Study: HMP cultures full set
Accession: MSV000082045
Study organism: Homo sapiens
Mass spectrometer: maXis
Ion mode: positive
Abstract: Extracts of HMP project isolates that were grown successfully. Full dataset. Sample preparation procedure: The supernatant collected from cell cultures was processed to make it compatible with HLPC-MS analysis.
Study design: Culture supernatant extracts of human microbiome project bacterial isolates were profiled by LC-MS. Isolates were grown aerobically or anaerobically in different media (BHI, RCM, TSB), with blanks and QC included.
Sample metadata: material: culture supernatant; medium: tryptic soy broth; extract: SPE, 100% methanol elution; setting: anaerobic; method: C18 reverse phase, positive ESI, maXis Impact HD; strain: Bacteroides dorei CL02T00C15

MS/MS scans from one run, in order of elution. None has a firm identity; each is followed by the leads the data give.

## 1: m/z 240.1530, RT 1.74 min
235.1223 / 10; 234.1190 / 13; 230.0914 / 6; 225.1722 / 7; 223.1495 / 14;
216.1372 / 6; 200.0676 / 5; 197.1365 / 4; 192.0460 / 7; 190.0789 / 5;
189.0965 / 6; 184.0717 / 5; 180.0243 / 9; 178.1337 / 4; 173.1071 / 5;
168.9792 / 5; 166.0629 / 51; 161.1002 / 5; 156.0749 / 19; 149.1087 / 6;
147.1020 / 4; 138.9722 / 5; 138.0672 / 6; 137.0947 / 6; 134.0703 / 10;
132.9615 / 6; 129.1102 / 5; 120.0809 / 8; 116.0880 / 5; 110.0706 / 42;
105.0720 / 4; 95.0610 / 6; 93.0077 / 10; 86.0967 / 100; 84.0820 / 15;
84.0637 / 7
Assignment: Fragments with one fitting formula: 95.0610 C5H7N2+, 86.0967 C5H12N+.

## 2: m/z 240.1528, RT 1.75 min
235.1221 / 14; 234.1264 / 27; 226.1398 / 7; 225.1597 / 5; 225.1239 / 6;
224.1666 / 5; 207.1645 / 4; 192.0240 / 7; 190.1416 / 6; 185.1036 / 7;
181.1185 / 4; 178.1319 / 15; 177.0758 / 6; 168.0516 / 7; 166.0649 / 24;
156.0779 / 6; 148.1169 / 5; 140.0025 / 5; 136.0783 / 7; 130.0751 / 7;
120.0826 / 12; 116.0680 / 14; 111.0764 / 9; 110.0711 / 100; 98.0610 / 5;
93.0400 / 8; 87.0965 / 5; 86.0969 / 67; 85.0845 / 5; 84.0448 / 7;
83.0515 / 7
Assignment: Fragments with one fitting formula: 86.0969 C5H12N+. Commonly read as 86.0969 (leucine or isoleucine immonium), though other structures fit.

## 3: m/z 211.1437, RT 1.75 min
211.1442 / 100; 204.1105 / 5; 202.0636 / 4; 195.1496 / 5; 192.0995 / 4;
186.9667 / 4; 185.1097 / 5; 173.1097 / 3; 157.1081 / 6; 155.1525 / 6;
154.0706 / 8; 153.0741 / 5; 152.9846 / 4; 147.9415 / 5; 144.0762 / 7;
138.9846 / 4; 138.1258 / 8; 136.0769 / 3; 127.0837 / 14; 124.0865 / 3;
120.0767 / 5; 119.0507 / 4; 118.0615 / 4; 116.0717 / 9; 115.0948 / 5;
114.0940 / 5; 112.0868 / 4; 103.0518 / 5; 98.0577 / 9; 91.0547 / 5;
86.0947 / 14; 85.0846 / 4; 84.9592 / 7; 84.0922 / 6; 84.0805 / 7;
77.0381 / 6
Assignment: Best ion formula, uncertain: C11H19N2O2+.

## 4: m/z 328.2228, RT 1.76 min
215.1416 / 12 (C15H19O+); 214.1615 / 7; 213.1596 / 49 (C11H21N2O2+); 211.1083 / 6 (C10H15N2O3+); 186.1649 / 10;
185.1644 / 100 (C10H21N2O+); 117.0731 / 5; 116.0701 / 99 (C5H10NO2+); 86.0967 / 54 (C5H12N+)
Assignment: [M+H]+ of C16H29N3O4; a weak lead is Leu-Val-Pro, CC(C)CC(N)C(=O)NC(C(=O)N1CCCC1C(=O)O)C(C)C or something close to it. Class: Carboxylic acids and derivatives. Confidence 0.52.
Structure candidates for C16H29N3O4 [M+H]+, most likely first: Ile-Val-Pro, CCC(C)C(N)C(=O)NC(C(=O)N1CCCC1C(=O)O)C(C)C, p=10% | Val-Ile-Pro, CCC(C)C(NC(=O)C(N)C(C)C)C(=O)N1CCCC1C(=O)O, p=8% | Leu-Val-Pro, CC(C)CC(N)C(=O)NC(C(=O)N1CCCC1C(=O)O)C(C)C, p=6% | Val-Leu-Pro, CC(C)CC(NC(=O)C(N)C(C)C)C(=O)N1CCCC1C(=O)O, p=4% | other, p=72%

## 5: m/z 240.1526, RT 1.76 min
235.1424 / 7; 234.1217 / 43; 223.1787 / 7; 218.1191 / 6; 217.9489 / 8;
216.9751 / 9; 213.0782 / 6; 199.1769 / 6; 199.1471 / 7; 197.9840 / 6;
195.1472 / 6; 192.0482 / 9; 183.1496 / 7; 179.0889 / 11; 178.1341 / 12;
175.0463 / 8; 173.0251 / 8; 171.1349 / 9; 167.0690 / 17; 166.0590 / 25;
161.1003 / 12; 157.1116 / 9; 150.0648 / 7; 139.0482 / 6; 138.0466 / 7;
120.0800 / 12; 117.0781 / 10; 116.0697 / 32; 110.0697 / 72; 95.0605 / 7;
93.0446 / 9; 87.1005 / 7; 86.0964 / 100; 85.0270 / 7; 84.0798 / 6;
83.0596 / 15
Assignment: Fragments with one fitting formula: 95.0605 C5H7N2+, 86.0964 C5H12N+, 84.0798 C5H10N+, 83.0596 C4H7N2+. Commonly read as 86.0964 (leucine or isoleucine immonium), though other structures fit.

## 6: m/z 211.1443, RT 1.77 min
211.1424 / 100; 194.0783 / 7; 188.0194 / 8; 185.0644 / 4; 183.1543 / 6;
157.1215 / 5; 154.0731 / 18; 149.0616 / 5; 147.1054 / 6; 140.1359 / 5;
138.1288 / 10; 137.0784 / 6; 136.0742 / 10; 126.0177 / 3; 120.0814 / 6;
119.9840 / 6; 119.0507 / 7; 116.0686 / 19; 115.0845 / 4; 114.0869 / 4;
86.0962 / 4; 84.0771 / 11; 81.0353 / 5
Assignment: Likely formula C11H18N2O2 ([M+H]+, ion C11H19N2O2+).

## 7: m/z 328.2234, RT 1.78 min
215.1403 / 9; 214.1621 / 8; 213.1594 / 48 (C11H21N2O2+); 186.1684 / 11; 185.1644 / 85 (C10H21N2O+);
117.0731 / 7; 116.0701 / 100 (C5H10NO2+); 110.0718 / 4 (C5H8N3+); 86.0956 / 54 (C5H12N+)
Assignment: [M+H]+ of C16H29N3O4; a weak lead is Leu-Val-Pro, CC(C)CC(N)C(=O)NC(C(=O)N1CCCC1C(=O)O)C(C)C or something close to it. Class: Carboxylic acids and derivatives. Confidence 0.52.
Structure candidates for C16H29N3O4 [M+H]+, most likely first: Ile-Val-Pro, CCC(C)C(N)C(=O)NC(C(=O)N1CCCC1C(=O)O)C(C)C, p=10% | Val-Ile-Pro, CCC(C)C(NC(=O)C(N)C(C)C)C(=O)N1CCCC1C(=O)O, p=8% | Leu-Val-Pro, CC(C)CC(N)C(=O)NC(C(=O)N1CCCC1C(=O)O)C(C)C, p=6% | Val-Leu-Pro, CC(C)CC(NC(=O)C(N)C(C)C)C(=O)N1CCCC1C(=O)O, p=4% | other, p=72%

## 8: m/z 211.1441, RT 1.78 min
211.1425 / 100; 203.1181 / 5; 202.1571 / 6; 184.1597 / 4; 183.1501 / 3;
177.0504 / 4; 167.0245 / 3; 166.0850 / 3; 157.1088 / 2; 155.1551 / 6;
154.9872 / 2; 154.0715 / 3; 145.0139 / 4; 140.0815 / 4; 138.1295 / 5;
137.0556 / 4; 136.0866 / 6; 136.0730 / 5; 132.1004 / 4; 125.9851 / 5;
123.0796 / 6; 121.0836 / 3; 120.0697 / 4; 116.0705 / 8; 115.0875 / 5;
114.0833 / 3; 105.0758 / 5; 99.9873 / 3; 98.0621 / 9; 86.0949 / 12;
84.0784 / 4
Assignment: Likely formula C11H18N2O2 ([M+H]+, ion C11H19N2O2+).

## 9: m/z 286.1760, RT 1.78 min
277.1035 / 6; 257.1366 / 8; 249.1806 / 6; 245.1280 / 8; 243.0631 / 6;
238.1485 / 6; 238.0575 / 7; 234.1374 / 7; 226.1272 / 7; 225.1823 / 6;
225.1448 / 6; 213.1472 / 8 (C12H21O3+ (loss of CH3N3O)); 199.1828 / 5; 195.1135 / 8 (C10H15N2O2+ (loss of C3H9NO2)); 188.0676 / 12;
183.1016 / 7 (C10H15O3+); 176.0888 / 7; 175.1115 / 7 (C12H15O+); 171.1127 / 28 (C8H15N2O2+); 169.0766 / 5 (C11H9N2+);
154.0486 / 6 (C7H8NO3+); 144.0867 / 5; 143.1174 / 58 (C7H15N2O+); 136.0860 / 6 (C7H10N3+); 131.0548 / 6;
129.1027 / 19 (C6H13N2O+); 120.0811 / 30; 118.0781 / 6; 116.0697 / 100 (C5H10NO2+); 106.0482 / 12;
101.0711 / 6 (C4H9N2O+); 86.0958 / 55 (C5H12N+); 86.0564 / 6; 84.0823 / 16; 84.0469 / 8;
82.0688 / 8
Assignment: Likely formula C13H23N3O4 ([M+H]+, ion C13H24N3O4+). This scan alone may not settle the call. Confidence 0.88.
Structure candidates for C13H23N3O4 [M+H]+, most likely first: CC(C)CC(N)C(=O)NCC(=O)N1CCCC1C(=O)O, p=16% | Ile-Gly-Pro, CCC(C)C(N)C(=O)NCC(=O)N1CCCC1C(=O)O, p=9% | Gly-Leu-Pro, CC(C)CC(NC(=O)CN)C(=O)N1CCCC1C(=O)O, p=8% | Gly-Ile-Pro, CCC(C)C(NC(=O)CN)C(=O)N1CCCC1C(=O)O, p=7% | Val-Ala-Pro, CC(NC(=O)C(N)C(C)C)C(=O)N1CCCC1C(=O)O, p=5% | other, p=55%

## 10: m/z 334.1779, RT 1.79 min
334.1779 / 34 (C17H24N3O4+ (precursor)); 332.1444 / 7; 331.6778 / 6; 324.8231 / 6; 319.6947 / 6;
263.1403 / 7; 245.1297 / 10; 239.0623 / 5; 231.1594 / 5; 230.1554 / 6;
221.1373 / 5; 217.1371 / 16; 205.0966 / 6 (C11H13N2O2+); 201.1455 / 6; 188.1072 / 20 (C12H14NO+);
188.0701 / 22 (C11H10NO2+); 187.1076 / 100 (C8H15N2O3+); 185.1250 / 7; 173.1319 / 19 (C13H17+); 158.1458 / 5;
158.1228 / 5; 157.1343 / 29; 156.0795 / 8 (C11H10N+); 150.0500 / 5 (C3H8N3O4+); 146.0634 / 6;
143.1177 / 7 (C7H15N2O+); 142.1103 / 5; 132.0715 / 6; 128.1057 / 7 (C7H14NO+); 123.0977 / 5;
121.0688 / 5; 120.0793 / 15; 110.0707 / 8 (C5H8N3+); 86.0972 / 29 (C5H12N+); 84.9612 / 8;
84.0785 / 8
Assignment: [M+H]+ of C17H23N3O4; a weak lead is Phe-Ala-Pro, CC(NC(=O)C(N)Cc1ccccc1)C(=O)N1CCCC1C(=O)O or something close to it. This scan alone may not settle the call. Confidence 0.51.
Structure candidates for C17H23N3O4 [M+H]+, most likely first: Phe-Ala-Pro, CC(NC(=O)C(N)Cc1ccccc1)C(=O)N1CCCC1C(=O)O, p=36% | Phe-Pro-Ala, CC(NC(=O)C1CCCN1C(=O)C(N)Cc1ccccc1)C(=O)O, p=7% | other, p=57%

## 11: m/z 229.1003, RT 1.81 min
229.1007 / 34 (C10H17N2O2S+ (precursor)); 182.1006 / 10; 181.0971 / 100 (C9H13N2O2+ (loss of CH4S)); 153.1010 / 7 (C8H13N2O+ (loss of C2H4OS)); 125.0704 / 31 (C6H9N2O+)
Assignment: [M+H]+ of C10H16N2O2S; a weak lead is cyclo(methionylpropyl), CSCCC1NC(=O)C2CCCN2C1=O or something close to it. Confidence 0.60.
Structure candidates for C10H16N2O2S [M+H]+, most likely first: cyclo(methionylpropyl), CSCCC1NC(=O)C2CCCN2C1=O, p=60% | other, p=40%

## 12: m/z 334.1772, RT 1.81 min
334.1796 / 23; 320.1688 / 5; 314.1816 / 8; 300.1357 / 5; 297.6805 / 6;
269.0421 / 5; 245.1223 / 10; 217.1324 / 25 (C13H17N2O+); 205.0987 / 7; 201.1238 / 13 (C9H17N2O3+);
200.0893 / 5; 190.0862 / 5 (C11H12NO2+); 189.1116 / 12 (C9H17O4+); 188.1165 / 9 (C11H14N3+); 188.0716 / 12;
187.1324 / 7 (C10H19O3+); 187.1063 / 100 (C8H15N2O3+); 186.1440 / 5; 185.1246 / 7; 173.1272 / 16 (C8H17N2O2+);
170.0584 / 11 (C11H8NO+); 161.0552 / 4 (C5H9N2O4+); 159.0923 / 5 (C10H11N2+); 157.1303 / 13; 157.0988 / 5;
136.0764 / 7 (C8H10NO+); 132.0796 / 5 (C9H10N+); 129.1025 / 7 (C6H13N2O+); 121.0835 / 6; 120.0790 / 28;
119.0812 / 5 (C4H11N2O2+); 110.0720 / 7; 88.0296 / 4; 86.0964 / 38 (C5H12N+); 84.0772 / 10;
84.0472 / 5
Assignment: Likely formula C17H23N3O4 ([M+H]+, ion C17H24N3O4+). This scan alone may not settle the call. Confidence 0.75.
Structure candidates for C17H23N3O4 [M+H]+, most likely first: Phe-Pro-Ala, CC(NC(=O)C1CCCN1C(=O)C(N)Cc1ccccc1)C(=O)O, p=27% | COC(=O)CNC(=O)NC(C(=O)N1CCc2ccccc21)C(C)C, p=3% | other, p=70%

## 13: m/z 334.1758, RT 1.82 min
334.1771 / 34 (C17H24N3O4+ (precursor)); 318.6989 / 9; 286.0574 / 8; 274.1809 / 7; 245.1318 / 13;
234.1216 / 16 (C12H16N3O2+); 227.1090 / 9; 224.1020 / 11 (C10H14N3O3+); 217.1246 / 18; 213.0225 / 7;
206.0795 / 13 (C11H12NO3+); 205.1023 / 7; 188.1093 / 12; 187.1076 / 100 (C8H15N2O3+); 185.1275 / 11 (C9H17N2O2+);
183.1434 / 11; 175.0925 / 9; 173.1280 / 25 (C8H17N2O2+); 168.0325 / 10; 160.0894 / 9;
159.0950 / 9; 157.1327 / 24 (C8H17N2O+); 156.0757 / 9 (C6H10N3O2+); 150.0567 / 12; 138.0666 / 8 (C6H8N3O+);
137.0916 / 8 (C4H13N2O3+); 121.1230 / 9; 121.0843 / 7; 120.0791 / 56; 119.0453 / 8 (C3H7N2O3+);
112.0854 / 8 (C5H10N3+); 110.0703 / 24 (C5H8N3+); 109.9980 / 7 (C3N3O2+); 98.0596 / 7 (C5H8NO+); 90.0546 / 7 (C3H8NO2+);
86.0945 / 17
Assignment: Best ion formula, uncertain: C17H24N3O4+. Confidence 0.60.
Structure candidates for C17H23N3O4 [M+H]+, most likely first: Phe-Pro-Ala, CC(NC(=O)C1CCCN1C(=O)C(N)Cc1ccccc1)C(=O)O, p=29% | NC(Cc1ccccc1)C(=O)N1CCC(C(=O)NCC(=O)O)CC1, p=15% | other, p=56%

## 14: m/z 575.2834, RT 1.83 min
575.2849 / 100 (C27H39N6O8+ (precursor)); 540.0406 / 6; 470.2472 / 12 (C22H36N3O8+); 429.2101 / 10; 428.2190 / 31;
386.1778 / 5 (C18H28NO8+); 362.1009 / 5 (C18H18O8+•); 351.2009 / 6; 350.2113 / 7 (C23H28NO2+); 343.1878 / 6;
342.1859 / 6; 331.1617 / 27; 317.0930 / 6; 305.1627 / 5 (C20H21N2O+); 301.0823 / 5;
245.1287 / 35 (C14H17N2O2+); 234.1158 / 7 (C16H14N2+•); 231.1656 / 5; 231.1273 / 5; 226.1150 / 12;
217.1370 / 21; 216.1277 / 8; 216.0970 / 8 (C8H14N3O4+); 213.1239 / 13 (C10H17N2O3+); 202.9884 / 6;
198.1277 / 7 (C14H16N+); 181.0920 / 7 (C4H13N4O4+); 143.0380 / 6; 126.0506 / 7; 120.0796 / 44;
116.0656 / 5; 115.0881 / 6; 102.0491 / 5; 86.0942 / 6; 84.0782 / 6;
84.0444 / 10 (C4H6NO+)
Assignment: [M+H]+ of C27H38N6O8; a weak lead is NC(=O)CCC(NC(=O)C1CCCN1C(=O)C1CCCN1C(=O)C(N)Cc1ccccc1)C(=O)NC(CO)C(=O)O or something close to it. Class: Polypeptides. This scan alone may not settle the call. Confidence 0.69.
Structure candidates for C27H38N6O8 [M+H]+, most likely first: NC(=O)CCC(NC(=O)C1CCCN1C(=O)C1CCCN1C(=O)C(N)Cc1ccccc1)C(=O)NC(CO)C(=O)O, p=69% | other, p=31%

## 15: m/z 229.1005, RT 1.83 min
229.1002 / 48 (C10H17N2O2S+ (precursor)); 182.1009 / 8; 181.0972 / 100 (C9H13N2O2+ (loss of CH4S)); 153.1023 / 7 (C8H13N2O+ (loss of C2H4OS)); 125.0703 / 25 (C6H9N2O+)
Assignment: [M+H]+ of C10H16N2O2S; a weak lead is cyclo(methionylpropyl), CSCCC1NC(=O)C2CCCN2C1=O or something close to it. Confidence 0.60.
Structure candidates for C10H16N2O2S [M+H]+, most likely first: cyclo(methionylpropyl), CSCCC1NC(=O)C2CCCN2C1=O, p=60% | other, p=40%

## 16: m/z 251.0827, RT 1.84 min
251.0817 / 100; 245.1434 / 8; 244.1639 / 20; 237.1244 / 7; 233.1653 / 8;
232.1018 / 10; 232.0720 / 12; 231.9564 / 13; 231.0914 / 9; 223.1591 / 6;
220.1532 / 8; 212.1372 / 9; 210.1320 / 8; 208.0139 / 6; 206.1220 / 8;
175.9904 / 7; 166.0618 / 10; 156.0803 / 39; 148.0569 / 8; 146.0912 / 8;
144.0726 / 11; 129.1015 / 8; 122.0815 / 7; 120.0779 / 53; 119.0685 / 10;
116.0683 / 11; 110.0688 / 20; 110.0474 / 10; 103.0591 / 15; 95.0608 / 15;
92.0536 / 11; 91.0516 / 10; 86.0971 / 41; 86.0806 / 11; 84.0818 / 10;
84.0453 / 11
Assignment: Best ion formula, uncertain: C10H16N2NaO2S+. Another ion of the same compound would help confirm this.
